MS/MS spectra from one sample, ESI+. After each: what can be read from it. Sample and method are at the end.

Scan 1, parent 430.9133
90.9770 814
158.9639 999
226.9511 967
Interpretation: Reads as inorganic or metal-containing ion. Eluted at 106 s.

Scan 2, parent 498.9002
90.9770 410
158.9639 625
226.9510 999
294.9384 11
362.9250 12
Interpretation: Probably not a sample metabolite as such: salt cluster ion, C7H3O10F6Na6+. Eluted at 107 s.

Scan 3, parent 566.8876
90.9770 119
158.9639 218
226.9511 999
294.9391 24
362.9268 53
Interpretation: Reads as inorganic or metal-containing ion. Eluted at 108 s.

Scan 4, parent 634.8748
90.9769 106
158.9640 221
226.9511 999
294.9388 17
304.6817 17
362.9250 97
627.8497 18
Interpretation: Reads as inorganic or metal-containing ion. Eluted at 108 s.

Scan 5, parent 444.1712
97.0287 143 C5H5O2+
99.0444 112 C5H7O2+
109.0286 999 C6H5O2+
127.0390 450
145.0494 266
169.0499 178 C8H9O4+
187.0600 245 C8H11O5+
205.0707 517 C8H13O6+
229.0714 51 C10H13O6+
247.0813 78 C10H15O7+
Interpretation: [M+NH4]+ of C16H26O13; a weak lead is CC(=O)OCC1OC(OC2C(COC(C)=O)OC(O)C(O)C2O)C(O)C(O)C1O or something close to it. Class: Organooxygen compounds. Eluted at 117 s.

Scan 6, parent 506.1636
121.0285 501 C7H5O2+
139.0393 54 C7H7O3+
164.0703 139 C9H10NO2+
178.0858 313 C10H12NO2+
194.0804 39
194.1178 40 C11H16NO2+
224.0914 999 C11H14NO4+
265.0694 136 C13H13O6+
283.0801 48 C13H15O7+
506.1695 66 precursor
Interpretation: Best ion formula, uncertain: C24H28NO11+. This scan alone may not settle the call. Eluted at 118 s.

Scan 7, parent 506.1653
121.0285 524 C7H5O2+
139.0387 73 C7H7O3+
151.0386 24
164.0707 59 C9H10NO2+
178.0858 264 C10H12NO2+
194.1170 50 C11H16NO2+
224.0913 999 C11H14NO4+
265.0701 119 C13H13O6+
283.0820 44 C13H15O7+
506.1688 85 precursor
Interpretation: Best ion formula, uncertain: C24H28NO11+. This scan alone may not settle the call. Eluted at 118 s.

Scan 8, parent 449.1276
227.0521 280 C8H12NaO6+
245.0626 255 C8H14NaO7+
287.0500 54
449.1236 999 precursor
Interpretation: Ion C16H26NaO13+, likely [M+Na]+ of C16H26O13; structure open. Class: Organooxygen compounds. This scan alone may not settle the call. Eluted at 119 s.

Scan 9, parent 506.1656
121.0284 397 C7H5O2+
139.0387 74 C7H7O3+
164.0697 64 C9H10NO2+
178.0860 299 C10H12NO2+
194.1183 46 C11H16NO2+
224.0913 999 C11H14NO4+
224.1138 47 C8H18NO6+
265.0707 105 C13H13O6+
283.0802 40
506.1637 35 precursor
Interpretation: Best ion formula, uncertain: C24H28NO11+. This scan alone may not settle the call. Eluted at 119 s.

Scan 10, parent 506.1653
82.8659 35
121.0285 382 C7H5O2+
139.0391 81 C7H7O3+
178.0860 275 C10H12NO2+
224.0913 999 C11H14NO4+
265.0700 117 C13H13O6+
283.0802 50 C13H15O7+
337.3740 68
337.4106 47
506.1661 104 precursor
Interpretation: Ion C24H28NO11+, likely [M+H]+ of C24H27NO11; structure open. This scan alone may not settle the call. Eluted at 120 s.

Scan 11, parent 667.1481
59.8874 21
98.0709 25
142.1291 26
266.9522 28
337.3765 63
343.0419 387 C15H12NaO8+
505.0946 999 C21H22NaO13+
569.0235 29
667.1436 155 precursor
Interpretation: Best ion formula, uncertain: C27H32NaO18+. Eluted at 122 s.
Chance of each structure for C27H32O18 [M+Na]+: O=C1c2c(O)cc(O)cc2OC(c2cc(O)c(O)c(O)c2)C1OC1OC(CO)C(OC2OC(CO)C(O)C(O)C2O)C(O)C1O (11%) | other (89%)

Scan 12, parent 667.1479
159.9510 22
245.2733 25
262.1362 26
285.3487 25
343.0416 381 C15H12NaO8+
505.0943 999 C21H22NaO13+
537.9166 28
667.1466 214 precursor
Interpretation: Best ion formula, uncertain: C27H32NaO18+. Eluted at 124 s.

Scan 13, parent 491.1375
166.1022 24
178.0860 71
179.0889 40
207.0222 19
227.0522 895 C8H12NaO6+
245.0623 205 C8H14NaO7+
287.0732 999 C10H16NaO8+
337.3647 36
337.4015 37
491.1364 965 precursor
Interpretation: [M+Na]+ of C18H28O14; a weak lead is CC(=O)OCC1OC(CO)(OC2OC(CO)C(O)C(OC(C)=O)C2O)C(O)C1OC(C)=O or something close to it. Eluted at 126 s.
Chance of each structure for C18H28O14 [M+Na]+: CC(=O)OCC1OC(OC2(CO)OC(COC(C)=O)C(OC(C)=O)C2O)C(O)C(O)C1O (6%) | CC(=O)OCC1OC(OC2(COC(C)=O)OC(CO)C(O)C2O)C(O)C(OC(C)=O)C1O (4%) | CC(=O)OCC1OC(CO)(OC2OC(CO)C(O)C(OC(C)=O)C2O)C(O)C1OC(C)=O (3%) | other (87%)

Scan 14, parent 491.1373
178.0869 56
227.0522 922 C8H12NaO6+
245.0622 252 C8H14NaO7+
287.0732 999 C10H16NaO8+
389.3085 28
433.4329 28
491.1363 938 precursor
Interpretation: [M+Na]+ of C18H28O14; a weak lead is CC(=O)OCC1OC(CO)(OC2OC(CO)C(O)C(OC(C)=O)C2O)C(O)C1OC(C)=O or something close to it. Eluted at 127 s.
Chance of each structure for C18H28O14 [M+Na]+: CC(=O)OCC1OC(OC2(CO)OC(COC(C)=O)C(OC(C)=O)C2O)C(O)C(O)C1O (6%) | CC(=O)OCC1OC(OC2(COC(C)=O)OC(CO)C(O)C2O)C(O)C(OC(C)=O)C1O (4%) | CC(=O)OCC1OC(CO)(OC2OC(CO)C(O)C(OC(C)=O)C2O)C(O)C1OC(C)=O (3%) | other (87%)

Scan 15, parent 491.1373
227.0520 834 C8H12NaO6+
245.0630 171 C8H14NaO7+
275.0609 41 C7H15O11+
287.0735 943 C10H16NaO8+
418.9934 34
491.1365 999 precursor
Interpretation: [M+Na]+ of C18H28O14; a weak lead is CC(=O)OCC1OC(CO)(OC2OC(CO)C(O)C(OC(C)=O)C2O)C(O)C1OC(C)=O or something close to it. Eluted at 128 s.
Chance of each structure for C18H28O14 [M+Na]+: CC(=O)OCC1OC(OC2(CO)OC(COC(C)=O)C(OC(C)=O)C2O)C(O)C(O)C1O (6%) | CC(=O)OCC1OC(OC2(COC(C)=O)OC(CO)C(O)C2O)C(O)C(OC(C)=O)C1O (4%) | CC(=O)OCC1OC(CO)(OC2OC(CO)C(O)C(OC(C)=O)C2O)C(O)C1OC(C)=O (3%) | other (87%)

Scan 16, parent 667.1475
163.9701 47
250.8487 42
337.3198 44
337.3561 94
337.4100 42
343.0423 441 C15H12NaO8+
369.0789 54 C14H18NaO10+
427.9411 58
505.0945 999 C21H22NaO13+
667.1473 109 precursor
Interpretation: Ion C27H32NaO18+, likely [M+Na]+ of C27H32O18; structure open. This scan alone may not settle the call. Eluted at 128 s.

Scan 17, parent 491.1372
83.9272 49
115.8718 57
134.1724 51
160.8894 54
227.0522 942 C8H12NaO6+
245.0627 226 C8H14NaO7+
287.0730 912 C10H16NaO8+
405.7257 59
427.8530 65
491.1364 999 precursor
Interpretation: [M+Na]+ of C18H28O14; a weak lead is CC(=O)OCC1OC(CO)(OC2OC(CO)C(O)C(OC(C)=O)C2O)C(O)C1OC(C)=O or something close to it. Eluted at 128 s.
Chance of each structure for C18H28O14 [M+Na]+: CC(=O)OCC1OC(OC2(CO)OC(COC(C)=O)C(OC(C)=O)C2O)C(O)C(O)C1O (6%) | CC(=O)OCC1OC(OC2(COC(C)=O)OC(CO)C(O)C2O)C(O)C(OC(C)=O)C1O (4%) | CC(=O)OCC1OC(CO)(OC2OC(CO)C(O)C(OC(C)=O)C2O)C(O)C1OC(C)=O (3%) | other (87%)

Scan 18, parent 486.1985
83.0497 59 C5H7O+
97.0288 122 C5H5O2+
99.0446 64 C5H7O2+
109.0286 684 C6H5O2+
127.0389 169
145.0492 196
178.0862 258 C10H12NO2+
205.0703 371 C8H13O6+
224.0914 999 C11H14NO4+
468.1865 323 C22H30NO10+
Interpretation: Ion C22H32NO11+, likely [M+H]+ of C22H31NO11; structure open. Eluted at 138 s.

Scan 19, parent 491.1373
50.0460 37
227.0524 908 C8H12NaO6+
234.0570 68
245.0626 189 C8H14NaO7+
287.0730 893 C10H16NaO8+
337.3755 134
337.4118 108
374.7012 57
491.1363 999 precursor
Interpretation: [M+Na]+ of C18H28O14; a weak lead is CC(=O)OCC1OC(CO)(OC2OC(CO)C(O)C(OC(C)=O)C2O)C(O)C1OC(C)=O or something close to it. Eluted at 139 s.
Chance of each structure for C18H28O14 [M+Na]+: CC(=O)OCC1OC(OC2(CO)OC(COC(C)=O)C(OC(C)=O)C2O)C(O)C(O)C1O (6%) | CC(=O)OCC1OC(OC2(COC(C)=O)OC(CO)C(O)C2O)C(O)C(OC(C)=O)C1O (4%) | CC(=O)OCC1OC(CO)(OC2OC(CO)C(O)C(OC(C)=O)C2O)C(O)C1OC(C)=O (3%) | other (87%)

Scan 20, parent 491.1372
227.0521 754 C8H12NaO6+
238.8484 65
245.0634 199 C8H14NaO7+
262.0965 64
272.7631 85
287.0733 999 C10H16NaO8+
337.3391 85
337.3813 230
427.9424 88
491.1347 826 precursor
Interpretation: [M+Na]+ of C18H28O14; a weak lead is CC(=O)OCC1OC(CO)(OC2OC(CO)C(O)C(OC(C)=O)C2O)C(O)C1OC(C)=O or something close to it. Eluted at 140 s.
Chance of each structure for C18H28O14 [M+Na]+: CC(=O)OCC1OC(OC2(CO)OC(COC(C)=O)C(OC(C)=O)C2O)C(O)C(O)C1O (6%) | CC(=O)OCC1OC(OC2(COC(C)=O)OC(CO)C(O)C2O)C(O)C(OC(C)=O)C1O (4%) | CC(=O)OCC1OC(CO)(OC2OC(CO)C(O)C(OC(C)=O)C2O)C(O)C1OC(C)=O (3%) | other (87%)

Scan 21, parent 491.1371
82.1023 55
178.0856 87
227.0524 910 C8H12NaO6+
245.0632 196 C8H14NaO7+
287.0737 797 C10H16NaO8+
337.3319 75
337.3698 198
369.8703 60
482.5767 68
491.1349 999 precursor
Interpretation: [M+Na]+ of C18H28O14; a weak lead is CC(=O)OCC1OC(CO)(OC2OC(CO)C(O)C(OC(C)=O)C2O)C(O)C1OC(C)=O or something close to it. Eluted at 143 s.
Chance of each structure for C18H28O14 [M+Na]+: CC(=O)OCC1OC(OC2(CO)OC(COC(C)=O)C(OC(C)=O)C2O)C(O)C(O)C1O (6%) | CC(=O)OCC1OC(OC2(COC(C)=O)OC(CO)C(O)C2O)C(O)C(OC(C)=O)C1O (4%) | CC(=O)OCC1OC(CO)(OC2OC(CO)C(O)C(OC(C)=O)C2O)C(O)C1OC(C)=O (3%) | other (87%)

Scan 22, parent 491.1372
87.8780 45
89.0898 50
227.0523 873 C8H12NaO6+
245.0623 265 C8H14NaO7+
287.0734 839 C10H16NaO8+
486.1930 66
491.1363 999 precursor
Interpretation: [M+Na]+ of C18H28O14; a weak lead is CC(=O)OCC1OC(CO)(OC2OC(CO)C(O)C(OC(C)=O)C2O)C(O)C1OC(C)=O or something close to it. Eluted at 143 s.
Chance of each structure for C18H28O14 [M+Na]+: CC(=O)OCC1OC(OC2(CO)OC(COC(C)=O)C(OC(C)=O)C2O)C(O)C(O)C1O (6%) | CC(=O)OCC1OC(OC2(COC(C)=O)OC(CO)C(O)C2O)C(O)C(OC(C)=O)C1O (4%) | CC(=O)OCC1OC(CO)(OC2OC(CO)C(O)C(OC(C)=O)C2O)C(O)C1OC(C)=O (3%) | other (87%)

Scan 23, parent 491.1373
85.0068 53
147.0719 71
158.1003 60
227.0525 902 C8H12NaO6+
245.0628 273 C8H14NaO7+
287.0733 999 C10H16NaO8+
337.3321 71
337.3683 168
378.4039 75
491.1359 996 precursor
Interpretation: [M+Na]+ of C18H28O14; a weak lead is CC(=O)OCC1OC(CO)(OC2OC(CO)C(O)C(OC(C)=O)C2O)C(O)C1OC(C)=O or something close to it. Eluted at 144 s.
Chance of each structure for C18H28O14 [M+Na]+: CC(=O)OCC1OC(OC2(CO)OC(COC(C)=O)C(OC(C)=O)C2O)C(O)C(O)C1O (6%) | CC(=O)OCC1OC(OC2(COC(C)=O)OC(CO)C(O)C2O)C(O)C(OC(C)=O)C1O (4%) | CC(=O)OCC1OC(CO)(OC2OC(CO)C(O)C(OC(C)=O)C2O)C(O)C1OC(C)=O (3%) | other (87%)

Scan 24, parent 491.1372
227.0521 762 C8H12NaO6+
245.0627 204 C8H14NaO7+
287.0735 882 C10H16NaO8+
331.3622 63
337.3690 112
337.4055 96
355.0030 60
362.3672 60
453.2398 59
491.1367 999 precursor
Interpretation: [M+Na]+ of C18H28O14; a weak lead is CC(=O)OCC1OC(CO)(OC2OC(CO)C(O)C(OC(C)=O)C2O)C(O)C1OC(C)=O or something close to it. Eluted at 145 s.
Chance of each structure for C18H28O14 [M+Na]+: CC(=O)OCC1OC(OC2(CO)OC(COC(C)=O)C(OC(C)=O)C2O)C(O)C(O)C1O (6%) | CC(=O)OCC1OC(OC2(COC(C)=O)OC(CO)C(O)C2O)C(O)C(OC(C)=O)C1O (4%) | CC(=O)OCC1OC(CO)(OC2OC(CO)C(O)C(OC(C)=O)C2O)C(O)C1OC(C)=O (3%) | other (87%)

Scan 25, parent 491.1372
153.0883 60 C7H14NaO2+
227.0520 946 C8H12NaO6+
245.0631 375 C8H14NaO7+
284.0461 64
287.0731 927 C10H16NaO8+
337.3302 72
337.3688 153
428.0724 64
445.1764 63
491.1369 999 precursor
Interpretation: [M+Na]+ of C18H28O14; a weak lead is CC(=O)OCC1OC(CO)(OC2OC(CO)C(O)C(OC(C)=O)C2O)C(O)C1OC(C)=O or something close to it. Eluted at 146 s.
Chance of each structure for C18H28O14 [M+Na]+: CC(=O)OCC1OC(OC2(CO)OC(COC(C)=O)C(OC(C)=O)C2O)C(O)C(O)C1O (6%) | CC(=O)OCC1OC(OC2(COC(C)=O)OC(CO)C(O)C2O)C(O)C(OC(C)=O)C1O (4%) | CC(=O)OCC1OC(CO)(OC2OC(CO)C(O)C(OC(C)=O)C2O)C(O)C1OC(C)=O (3%) | other (87%)

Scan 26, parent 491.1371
78.8817 64
177.1123 59 C8H17O4+
227.0524 956 C8H12NaO6+
234.7895 60
245.0630 273 C8H14NaO7+
287.0731 999 C10H16NaO8+
491.1363 893 precursor
Interpretation: [M+Na]+ of C18H28O14; a weak lead is CC(=O)OCC1OC(CO)(OC2OC(CO)C(O)C(OC(C)=O)C2O)C(O)C1OC(C)=O or something close to it. Eluted at 146 s.
Chance of each structure for C18H28O14 [M+Na]+: CC(=O)OCC1OC(OC2(CO)OC(COC(C)=O)C(OC(C)=O)C2O)C(O)C(O)C1O (6%) | CC(=O)OCC1OC(OC2(COC(C)=O)OC(CO)C(O)C2O)C(O)C(OC(C)=O)C1O (4%) | CC(=O)OCC1OC(CO)(OC2OC(CO)C(O)C(OC(C)=O)C2O)C(O)C1OC(C)=O (3%) | other (87%)

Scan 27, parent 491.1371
127.9358 62
227.0523 896 C8H12NaO6+
245.0631 303 C8H14NaO7+
287.0731 926 C10H16NaO8+
298.3486 73
318.0726 71
491.1354 999 precursor
Interpretation: [M+Na]+ of C18H28O14; a weak lead is CC(=O)OCC1OC(CO)(OC2OC(CO)C(O)C(OC(C)=O)C2O)C(O)C1OC(C)=O or something close to it. Eluted at 147 s.
Chance of each structure for C18H28O14 [M+Na]+: CC(=O)OCC1OC(OC2(CO)OC(COC(C)=O)C(OC(C)=O)C2O)C(O)C(O)C1O (6%) | CC(=O)OCC1OC(OC2(COC(C)=O)OC(CO)C(O)C2O)C(O)C(OC(C)=O)C1O (4%) | CC(=O)OCC1OC(CO)(OC2OC(CO)C(O)C(OC(C)=O)C2O)C(O)C1OC(C)=O (3%) | other (87%)

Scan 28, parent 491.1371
115.1335 57
130.0034 63
174.2126 64
227.0523 969 C8H12NaO6+
230.7677 66
245.0632 244 C8H14NaO7+
276.0046 63
287.0733 999 C10H16NaO8+
411.3553 57
491.1358 929 precursor
Interpretation: [M+Na]+ of C18H28O14; a weak lead is CC(=O)OCC1OC(CO)(OC2OC(CO)C(O)C(OC(C)=O)C2O)C(O)C1OC(C)=O or something close to it. Eluted at 148 s.
Chance of each structure for C18H28O14 [M+Na]+: CC(=O)OCC1OC(OC2(CO)OC(COC(C)=O)C(OC(C)=O)C2O)C(O)C(O)C1O (6%) | CC(=O)OCC1OC(OC2(COC(C)=O)OC(CO)C(O)C2O)C(O)C(OC(C)=O)C1O (4%) | CC(=O)OCC1OC(CO)(OC2OC(CO)C(O)C(OC(C)=O)C2O)C(O)C1OC(C)=O (3%) | other (87%)

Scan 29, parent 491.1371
82.8691 80
227.0524 888 C8H12NaO6+
245.0627 225 C8H14NaO7+
287.0734 999 C10H16NaO8+
337.3636 182
373.9060 72
427.8766 92
429.6715 73
439.4876 63
491.1352 896 precursor
Interpretation: [M+Na]+ of C18H28O14; a weak lead is CC(=O)OCC1OC(CO)(OC2OC(CO)C(O)C(OC(C)=O)C2O)C(O)C1OC(C)=O or something close to it. Eluted at 149 s.
Chance of each structure for C18H28O14 [M+Na]+: CC(=O)OCC1OC(OC2(CO)OC(COC(C)=O)C(OC(C)=O)C2O)C(O)C(O)C1O (6%) | CC(=O)OCC1OC(OC2(COC(C)=O)OC(CO)C(O)C2O)C(O)C(OC(C)=O)C1O (4%) | CC(=O)OCC1OC(CO)(OC2OC(CO)C(O)C(OC(C)=O)C2O)C(O)C1OC(C)=O (3%) | other (87%)

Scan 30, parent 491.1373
53.0531 55
75.9566 61
91.0489 69
227.0519 812 C8H12NaO6+
245.0632 274 C8H14NaO7+
287.0731 982 C10H16NaO8+
337.3695 148
491.1375 999 precursor
Interpretation: [M+Na]+ of C18H28O14; a weak lead is CC(=O)OCC1OC(CO)(OC2OC(CO)C(O)C(OC(C)=O)C2O)C(O)C1OC(C)=O or something close to it. Eluted at 153 s.
Chance of each structure for C18H28O14 [M+Na]+: CC(=O)OCC1OC(OC2(CO)OC(COC(C)=O)C(OC(C)=O)C2O)C(O)C(O)C1O (6%) | CC(=O)OCC1OC(OC2(COC(C)=O)OC(CO)C(O)C2O)C(O)C(OC(C)=O)C1O (4%) | CC(=O)OCC1OC(CO)(OC2OC(CO)C(O)C(OC(C)=O)C2O)C(O)C1OC(C)=O (3%) | other (87%)

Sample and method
Species: Aechmea nudicaulis
Acquired on: Orbitrap Fusion
Material: stem
Setting: botanical garden, adult live plants
Data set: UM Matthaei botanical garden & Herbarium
Tags: Plant peptides
Repository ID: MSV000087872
